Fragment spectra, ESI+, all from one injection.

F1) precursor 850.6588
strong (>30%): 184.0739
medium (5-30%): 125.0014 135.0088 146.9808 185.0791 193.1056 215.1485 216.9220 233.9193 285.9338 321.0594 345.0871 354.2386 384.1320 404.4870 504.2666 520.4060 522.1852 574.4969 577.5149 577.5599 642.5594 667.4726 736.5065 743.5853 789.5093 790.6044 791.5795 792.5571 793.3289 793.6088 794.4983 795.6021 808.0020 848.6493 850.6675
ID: Tentative composition C48H94NNaO7P+. This ion alone may not settle the call. Eluted at 9.2 min.

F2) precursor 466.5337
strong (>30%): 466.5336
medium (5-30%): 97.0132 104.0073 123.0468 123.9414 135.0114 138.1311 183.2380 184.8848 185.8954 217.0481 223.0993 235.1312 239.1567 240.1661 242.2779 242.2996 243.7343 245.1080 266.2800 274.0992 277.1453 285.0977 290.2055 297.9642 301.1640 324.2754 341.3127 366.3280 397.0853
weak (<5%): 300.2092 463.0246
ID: Tentative composition C32H68N+. Eluted at 9.3 min.

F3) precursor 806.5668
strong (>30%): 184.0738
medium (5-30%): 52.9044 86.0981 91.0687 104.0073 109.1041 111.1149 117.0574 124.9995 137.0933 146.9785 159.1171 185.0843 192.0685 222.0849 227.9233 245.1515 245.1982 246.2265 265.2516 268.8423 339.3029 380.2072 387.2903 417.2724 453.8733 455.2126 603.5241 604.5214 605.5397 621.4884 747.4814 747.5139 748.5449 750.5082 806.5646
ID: Likely formula C46H80NO8P ([M+H]+, ion C46H81NO8P+). Class: Glycerophospholipids. Eluted at 9.3 min.
Peak assignments: 124.9995 = C2H6O4P+; 159.1171 = C12H15+; 265.2516 = C18H33O+; 339.3029 = C25H39+; 387.2903 = C25H39O3+; 750.5082 = C42H73NO8P+ (C4H8 lost); 806.5646 = C46H81NO8P+ (precursor)

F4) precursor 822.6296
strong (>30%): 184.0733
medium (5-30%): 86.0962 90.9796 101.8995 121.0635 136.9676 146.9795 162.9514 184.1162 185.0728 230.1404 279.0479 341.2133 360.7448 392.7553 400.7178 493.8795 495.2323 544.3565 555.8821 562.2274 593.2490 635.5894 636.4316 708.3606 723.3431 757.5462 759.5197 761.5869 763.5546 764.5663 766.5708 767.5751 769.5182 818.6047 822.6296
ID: Likely the lipid PC O-40:5 (C48H88NO7P, [M+H]+). A better scan would help confirm this. Eluted at 9.3 min.
Peak assignments: 86.0962 = C5H12N+; 761.5869 = C46H82O6P+ (C2H7NO lost); 766.5708 = C44H81NO7P+ (C4H8 lost); 822.6296 = C48H89NO7P+ (precursor)

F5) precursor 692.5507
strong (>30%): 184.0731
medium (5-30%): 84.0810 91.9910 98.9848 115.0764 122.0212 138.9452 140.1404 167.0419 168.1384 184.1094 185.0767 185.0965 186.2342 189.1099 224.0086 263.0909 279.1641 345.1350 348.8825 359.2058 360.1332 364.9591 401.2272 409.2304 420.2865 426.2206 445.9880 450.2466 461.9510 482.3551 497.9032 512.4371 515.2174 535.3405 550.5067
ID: Fragments with one fitting formula: 115.0764 C6H11O2+, 84.0810 C5H10N+. No formula scored well. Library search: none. Eluted at 9.4 min.

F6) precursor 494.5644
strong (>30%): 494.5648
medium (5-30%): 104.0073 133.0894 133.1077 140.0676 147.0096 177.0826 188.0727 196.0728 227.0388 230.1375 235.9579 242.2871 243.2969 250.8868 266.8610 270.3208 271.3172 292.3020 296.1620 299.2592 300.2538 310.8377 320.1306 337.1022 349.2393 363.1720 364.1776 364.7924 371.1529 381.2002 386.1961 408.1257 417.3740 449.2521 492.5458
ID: Tentative composition C34H72N+. Some main peaks are unassigned, so the spectrum may be mixed. Eluted at 9.5 min.

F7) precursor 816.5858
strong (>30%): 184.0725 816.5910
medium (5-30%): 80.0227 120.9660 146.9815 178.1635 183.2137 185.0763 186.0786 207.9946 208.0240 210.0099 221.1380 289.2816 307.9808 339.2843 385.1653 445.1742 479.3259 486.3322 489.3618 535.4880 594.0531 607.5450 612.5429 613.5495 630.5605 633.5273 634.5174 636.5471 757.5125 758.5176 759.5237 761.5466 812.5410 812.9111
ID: Tentative composition C46H84NNaO7P+. The call may need more than this one scan. Eluted at 9.6 min.
Peak assignments: 146.9815 = C2H5NaO4P+; 612.5429 = C35H76NNaO3P+; 633.5273 = C43H69O3+ (C3H15NNaO4P lost); 757.5125 = C43H75NaO7P+ (C3H9N lost); 758.5176 = C43H76NaO7P+•; 816.5910 = C46H84NNaO7P+ (precursor)

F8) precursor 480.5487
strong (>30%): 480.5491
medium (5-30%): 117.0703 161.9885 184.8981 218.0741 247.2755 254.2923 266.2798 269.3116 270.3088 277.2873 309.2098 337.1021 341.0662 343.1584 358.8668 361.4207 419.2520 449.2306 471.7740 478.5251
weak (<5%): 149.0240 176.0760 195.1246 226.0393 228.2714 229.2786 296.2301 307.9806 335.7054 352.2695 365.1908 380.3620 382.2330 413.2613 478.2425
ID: Tentative composition C33H70N+. A better scan would help confirm this. Eluted at 9.7 min.

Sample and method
Species: Homo sapiens
Mass spectrometer: maXis
Material: sputum
Method: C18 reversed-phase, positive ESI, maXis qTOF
Data set: Cross Sectional CF Sputum Samples
